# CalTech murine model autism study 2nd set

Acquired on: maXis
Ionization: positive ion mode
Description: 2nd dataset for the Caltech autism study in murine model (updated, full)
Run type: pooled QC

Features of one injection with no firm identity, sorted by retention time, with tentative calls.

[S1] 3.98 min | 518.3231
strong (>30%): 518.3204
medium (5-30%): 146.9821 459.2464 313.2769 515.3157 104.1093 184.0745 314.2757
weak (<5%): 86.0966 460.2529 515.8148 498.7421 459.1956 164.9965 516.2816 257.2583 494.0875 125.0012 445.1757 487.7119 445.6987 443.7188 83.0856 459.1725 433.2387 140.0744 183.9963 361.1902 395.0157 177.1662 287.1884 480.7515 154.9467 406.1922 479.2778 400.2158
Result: Likely the lipid LPC 16:0 (C24H50NO7P, [M+Na]+). Confidence 0.81.
Assigned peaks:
- 83.0856: C6H11+
- 86.0966: C5H12N+
- 104.1093: C5H14NO+
- 146.9821: C2H5NaO4P+
- 177.1662: C13H21+
- 313.2769: C19H37O3+
- 459.2464: C21H41NaO7P+ (C3H9N lost)
- 518.3204: C24H50NNaO7P+ (precursor)

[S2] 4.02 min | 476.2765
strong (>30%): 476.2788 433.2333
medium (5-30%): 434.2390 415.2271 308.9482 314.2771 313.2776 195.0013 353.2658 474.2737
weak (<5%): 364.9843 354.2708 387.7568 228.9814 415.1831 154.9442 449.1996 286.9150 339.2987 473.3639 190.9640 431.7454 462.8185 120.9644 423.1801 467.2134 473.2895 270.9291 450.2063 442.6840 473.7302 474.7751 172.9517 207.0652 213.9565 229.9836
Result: A weak lead: LPE 16:0, C21H44NO7P, [M+Na]+. Confidence 0.52.
Assigned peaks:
- 313.2776: C19H37O3+
- 353.2658: C19H38NaO4+
- 415.2271: C19H37NaO6P+ (C2H7NO lost)
- 433.2333: C19H39NaO7P+ (C2H5N lost)
- 476.2788: C21H44NNaO7P+ (precursor)

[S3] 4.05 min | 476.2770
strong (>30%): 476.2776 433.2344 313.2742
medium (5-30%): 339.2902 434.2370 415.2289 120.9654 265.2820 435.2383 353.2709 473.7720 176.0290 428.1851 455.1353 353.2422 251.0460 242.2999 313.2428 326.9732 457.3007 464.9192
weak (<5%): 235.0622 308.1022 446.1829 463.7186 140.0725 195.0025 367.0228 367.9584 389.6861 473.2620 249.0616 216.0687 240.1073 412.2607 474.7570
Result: A weak lead: LPE 16:0, C21H44NO7P, [M+Na]+. Confidence 0.52.
Assigned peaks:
- 140.0725: C7H10NO2+
- 313.2742: C19H37O3+
- 339.2902: C19H40NaO3+
- 412.2607: C20H40NNaO4P+ (CH2O2 + H2O lost)
- 415.2289: C19H37NaO6P+ (C2H7NO lost)
- 433.2344: C19H39NaO7P+ (C2H5N lost)
- 476.2776: C21H44NNaO7P+ (precursor)

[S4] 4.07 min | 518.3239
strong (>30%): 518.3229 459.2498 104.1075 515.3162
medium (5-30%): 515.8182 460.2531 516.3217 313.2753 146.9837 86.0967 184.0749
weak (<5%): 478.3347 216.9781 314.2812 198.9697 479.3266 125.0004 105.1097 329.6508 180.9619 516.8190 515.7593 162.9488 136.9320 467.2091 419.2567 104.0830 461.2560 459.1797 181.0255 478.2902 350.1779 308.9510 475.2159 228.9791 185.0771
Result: Likely the lipid LPC 16:0 (C24H50NO7P, [M+Na]+). Confidence 0.89.
Assigned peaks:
- 86.0967: C5H12N+
- 104.1075: C5H14NO+
- 313.2753: C19H37O3+
- 459.2498: C21H41NaO7P+ (C3H9N lost)
- 518.3229: C24H50NNaO7P+ (precursor)

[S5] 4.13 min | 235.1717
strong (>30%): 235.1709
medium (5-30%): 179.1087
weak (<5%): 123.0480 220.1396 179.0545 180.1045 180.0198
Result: Tentatively 3,5-Ditert-butyl-4-hydroxybenzaldehyde, CC(C)(C)c1cc(C=O)cc(C(C)(C)C)c1O (C15H22O2, [M+H]+). A better scan would help confirm this. Confidence 0.67.
Assigned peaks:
- 179.1087: C11H15O2+ (C4H8 lost)
- 235.1709: C15H23O2+ (precursor)
Possible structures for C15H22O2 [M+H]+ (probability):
- 3,5-Ditert-butyl-4-hydroxybenzaldehyde, CC(C)(C)c1cc(C=O)cc(C(C)(C)C)c1O: 0.67
- 3,5-Di-tert-butylsalicylaldehyde, CC(C)(C)c1cc(C=O)c(O)c(C(C)(C)C)c1: 0.14
- 3,5-Di-tert-butylbenzoic acid, CC(C)(C)c1cc(C(=O)O)cc(C(C)(C)C)c1: 0.04
- other: 0.15

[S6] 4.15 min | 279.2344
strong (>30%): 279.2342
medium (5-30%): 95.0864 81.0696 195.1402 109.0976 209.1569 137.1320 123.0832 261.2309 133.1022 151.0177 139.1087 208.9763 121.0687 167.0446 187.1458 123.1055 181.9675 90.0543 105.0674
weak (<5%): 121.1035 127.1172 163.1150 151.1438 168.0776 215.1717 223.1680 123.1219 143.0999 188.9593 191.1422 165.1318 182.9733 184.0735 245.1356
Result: Best ion formula, uncertain: C18H31O2+.

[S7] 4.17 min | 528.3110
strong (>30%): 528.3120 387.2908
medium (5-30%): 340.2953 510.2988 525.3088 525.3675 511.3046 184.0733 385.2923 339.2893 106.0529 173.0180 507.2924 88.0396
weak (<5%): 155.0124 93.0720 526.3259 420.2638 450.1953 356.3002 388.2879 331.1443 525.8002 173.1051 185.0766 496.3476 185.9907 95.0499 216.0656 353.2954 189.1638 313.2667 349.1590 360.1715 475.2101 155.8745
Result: Best ion formula, uncertain: C27H47NO7P+. Class: Glycerophospholipids. Confidence 0.70.
Assigned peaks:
- 88.0396: C3H6NO2+
- 93.0720: C7H9+
- 95.0499: C6H7O+
- 184.0733: C5H15NO4P+
- 189.1638: C14H21+
- 339.2893: C21H39O3+
- 356.3002: C24H38NO+
- 387.2908: C25H39O3+
- 388.2879: C24H38NO3+
- 510.2988: C27H45NO6P+ (H2O lost)
- 528.3120: C27H47NO7P+ (precursor)

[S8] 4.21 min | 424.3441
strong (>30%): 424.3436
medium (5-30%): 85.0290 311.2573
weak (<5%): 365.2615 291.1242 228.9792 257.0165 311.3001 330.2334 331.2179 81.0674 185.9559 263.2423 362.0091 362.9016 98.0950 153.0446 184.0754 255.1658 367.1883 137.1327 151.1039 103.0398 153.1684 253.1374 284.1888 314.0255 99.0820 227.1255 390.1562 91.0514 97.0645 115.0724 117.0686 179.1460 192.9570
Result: Best ion formula, uncertain: C25H46NO4+. Class: Fatty Acyls. Confidence 0.83.
Assigned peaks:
- 85.0290: C4H5O2+
- 97.0645: C6H9O+
- 99.0820: C6H11O+
- 103.0398: C4H7O3+
- 137.1327: C10H17+
- 179.1460: C12H19O+
- 284.1888: C15H26NO4+
- 311.2573: C19H35O3+
- 424.3436: C25H46NO4+ (precursor)

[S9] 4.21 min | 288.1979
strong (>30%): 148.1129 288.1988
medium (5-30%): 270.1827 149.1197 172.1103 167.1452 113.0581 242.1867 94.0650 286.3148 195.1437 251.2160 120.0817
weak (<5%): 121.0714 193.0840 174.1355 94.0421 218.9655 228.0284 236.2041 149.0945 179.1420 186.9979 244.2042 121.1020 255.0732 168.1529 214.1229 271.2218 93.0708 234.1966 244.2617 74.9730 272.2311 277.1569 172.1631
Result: Best ion formula, uncertain: C18H26NO2+. Confidence 0.57.
Assigned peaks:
- 94.0650: C6H8N+
- 120.0817: C8H10N+
- 121.1020: C9H13+
- 148.1129: C10H14N+
- 167.1452: C11H19O+
- 179.1420: C12H19O+
- 288.1988: C18H26NO2+ (precursor)

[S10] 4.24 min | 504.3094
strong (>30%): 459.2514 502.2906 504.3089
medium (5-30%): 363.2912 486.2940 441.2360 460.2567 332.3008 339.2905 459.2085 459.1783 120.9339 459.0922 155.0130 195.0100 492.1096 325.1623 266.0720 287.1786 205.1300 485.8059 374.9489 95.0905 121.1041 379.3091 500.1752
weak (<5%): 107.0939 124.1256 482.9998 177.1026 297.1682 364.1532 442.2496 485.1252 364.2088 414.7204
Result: Best ion formula, uncertain: C25H47NO7P+. A better scan would help confirm this.

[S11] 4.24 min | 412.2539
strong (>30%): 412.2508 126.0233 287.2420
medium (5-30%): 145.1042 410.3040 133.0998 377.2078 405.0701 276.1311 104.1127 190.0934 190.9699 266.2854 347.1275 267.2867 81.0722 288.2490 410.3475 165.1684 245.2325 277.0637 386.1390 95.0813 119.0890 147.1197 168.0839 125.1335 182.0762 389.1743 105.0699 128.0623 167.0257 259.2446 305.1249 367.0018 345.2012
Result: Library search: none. Formula candidates: C22H38NO4S+ (score 0.11, explains 50%). Low-mass fragments fit 125.1335 C9H17+, 81.0722 C6H9+.

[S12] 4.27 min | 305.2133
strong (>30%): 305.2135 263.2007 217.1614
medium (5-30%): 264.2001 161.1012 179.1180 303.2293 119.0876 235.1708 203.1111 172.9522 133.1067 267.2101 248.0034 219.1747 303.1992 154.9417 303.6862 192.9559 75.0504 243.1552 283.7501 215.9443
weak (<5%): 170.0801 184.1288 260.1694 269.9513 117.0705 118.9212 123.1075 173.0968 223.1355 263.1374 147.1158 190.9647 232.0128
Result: Best ion formula, uncertain: C19H29O3+.

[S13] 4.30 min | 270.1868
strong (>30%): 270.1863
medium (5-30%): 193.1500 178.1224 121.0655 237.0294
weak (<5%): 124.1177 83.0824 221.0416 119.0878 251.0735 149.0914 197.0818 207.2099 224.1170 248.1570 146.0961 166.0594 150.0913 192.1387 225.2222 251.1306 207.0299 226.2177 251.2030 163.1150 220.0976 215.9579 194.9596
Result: Best ion formula, uncertain: C18H24NO+. A better scan would help confirm this.

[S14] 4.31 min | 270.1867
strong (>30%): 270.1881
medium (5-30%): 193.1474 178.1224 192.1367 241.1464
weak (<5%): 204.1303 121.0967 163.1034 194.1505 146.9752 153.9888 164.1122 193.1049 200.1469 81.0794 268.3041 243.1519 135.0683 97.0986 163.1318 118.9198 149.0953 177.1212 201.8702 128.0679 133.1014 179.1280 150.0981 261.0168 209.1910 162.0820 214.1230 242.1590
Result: The ion is C18H24NO+.

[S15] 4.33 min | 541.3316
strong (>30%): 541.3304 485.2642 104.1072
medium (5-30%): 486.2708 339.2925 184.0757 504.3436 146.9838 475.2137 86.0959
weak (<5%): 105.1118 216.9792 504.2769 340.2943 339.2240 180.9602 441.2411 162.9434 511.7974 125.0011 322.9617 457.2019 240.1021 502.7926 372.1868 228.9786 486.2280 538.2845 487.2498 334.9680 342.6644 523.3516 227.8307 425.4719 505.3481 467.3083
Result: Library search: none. No formula scored well. Low-mass fragments fit 104.1072 C5H14NO+, 86.0959 C5H12N+. Often a marker: 104.1072 (choline); isomers are possible.

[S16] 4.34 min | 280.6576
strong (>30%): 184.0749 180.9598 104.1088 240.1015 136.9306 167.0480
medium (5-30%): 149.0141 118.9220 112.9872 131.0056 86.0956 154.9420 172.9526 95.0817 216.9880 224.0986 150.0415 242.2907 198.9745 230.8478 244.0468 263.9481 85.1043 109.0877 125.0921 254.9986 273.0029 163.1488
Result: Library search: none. No formula scored well.
